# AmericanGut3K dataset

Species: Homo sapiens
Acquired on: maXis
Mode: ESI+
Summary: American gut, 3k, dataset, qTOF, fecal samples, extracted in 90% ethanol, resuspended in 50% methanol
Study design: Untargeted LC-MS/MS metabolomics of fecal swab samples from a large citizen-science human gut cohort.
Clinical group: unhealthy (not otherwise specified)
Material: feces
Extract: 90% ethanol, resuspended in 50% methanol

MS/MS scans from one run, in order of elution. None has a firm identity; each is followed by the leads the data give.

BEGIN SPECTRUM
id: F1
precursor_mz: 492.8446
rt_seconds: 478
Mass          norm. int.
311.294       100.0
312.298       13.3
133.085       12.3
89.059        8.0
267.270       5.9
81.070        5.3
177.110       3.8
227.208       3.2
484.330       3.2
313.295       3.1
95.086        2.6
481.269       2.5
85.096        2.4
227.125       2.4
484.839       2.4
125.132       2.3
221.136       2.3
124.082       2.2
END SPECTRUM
Fragments with one fitting formula: 89.059 C4H9O2+, 81.070 C6H9+.

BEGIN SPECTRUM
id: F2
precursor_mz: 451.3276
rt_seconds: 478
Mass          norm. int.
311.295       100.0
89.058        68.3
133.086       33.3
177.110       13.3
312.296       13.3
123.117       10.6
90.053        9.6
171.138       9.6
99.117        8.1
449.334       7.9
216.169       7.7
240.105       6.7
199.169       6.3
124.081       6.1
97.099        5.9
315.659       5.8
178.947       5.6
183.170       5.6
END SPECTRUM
Fragments with one fitting formula: 171.138 C10H19O2+, 133.086 C6H13O3+, 123.117 C9H15+, 99.117 C7H15+. Commonly read as 133.086 (polyethylene glycol unit), though other structures fit.

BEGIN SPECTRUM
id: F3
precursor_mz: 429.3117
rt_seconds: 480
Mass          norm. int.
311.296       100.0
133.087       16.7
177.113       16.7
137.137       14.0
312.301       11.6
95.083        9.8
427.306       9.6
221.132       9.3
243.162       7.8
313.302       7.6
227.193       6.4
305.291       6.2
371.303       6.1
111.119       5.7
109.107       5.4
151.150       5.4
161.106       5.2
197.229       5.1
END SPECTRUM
Ion formula probably C26H41N2O3+.

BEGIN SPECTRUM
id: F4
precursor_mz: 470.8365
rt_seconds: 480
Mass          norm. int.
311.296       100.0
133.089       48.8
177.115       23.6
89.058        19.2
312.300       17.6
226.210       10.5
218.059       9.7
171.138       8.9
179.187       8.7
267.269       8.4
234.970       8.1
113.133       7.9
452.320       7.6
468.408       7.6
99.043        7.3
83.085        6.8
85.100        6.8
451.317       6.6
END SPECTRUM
Fragments with one fitting formula: 171.138 C10H19O2+, 113.133 C8H17+, 83.085 C6H11+.

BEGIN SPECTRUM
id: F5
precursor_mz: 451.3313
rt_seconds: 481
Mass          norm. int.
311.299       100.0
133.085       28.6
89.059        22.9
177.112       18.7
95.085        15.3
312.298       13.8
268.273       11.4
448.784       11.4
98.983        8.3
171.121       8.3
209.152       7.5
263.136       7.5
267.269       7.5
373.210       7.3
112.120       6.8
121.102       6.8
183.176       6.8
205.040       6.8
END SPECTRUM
Fragments with one fitting formula: 95.085 C7H11+, 89.059 C4H9O2+. Commonly read as 89.059 (polyethylene glycol unit), though other structures fit.

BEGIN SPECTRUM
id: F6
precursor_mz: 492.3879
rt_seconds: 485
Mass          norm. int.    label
311.295       100.0         C20H39O2+
312.301       18.2
313.301       5.2
309.768       4.7
137.129       4.5
139.069       3.5
188.043       3.5
126.090       3.4
209.106       3.3
429.368       3.3
115.112       2.9
359.257       2.9
284.271       2.8
490.386       2.7
289.293       2.5
476.352       2.5
163.095       2.3
283.266       2.1
END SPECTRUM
Ion formula probably C26H54NO7+. This ion alone may not settle the call. (p = 0.78)

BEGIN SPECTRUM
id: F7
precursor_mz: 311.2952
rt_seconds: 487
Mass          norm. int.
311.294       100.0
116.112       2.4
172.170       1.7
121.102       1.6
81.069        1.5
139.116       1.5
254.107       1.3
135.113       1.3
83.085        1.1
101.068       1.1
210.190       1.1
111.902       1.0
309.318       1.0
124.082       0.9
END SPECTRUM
Composition C20H39O2+; not identified further. A better scan would help confirm this.

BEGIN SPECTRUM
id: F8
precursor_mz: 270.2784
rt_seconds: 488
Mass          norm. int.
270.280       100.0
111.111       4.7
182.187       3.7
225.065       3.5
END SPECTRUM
Ion formula probably C17H36NO+.
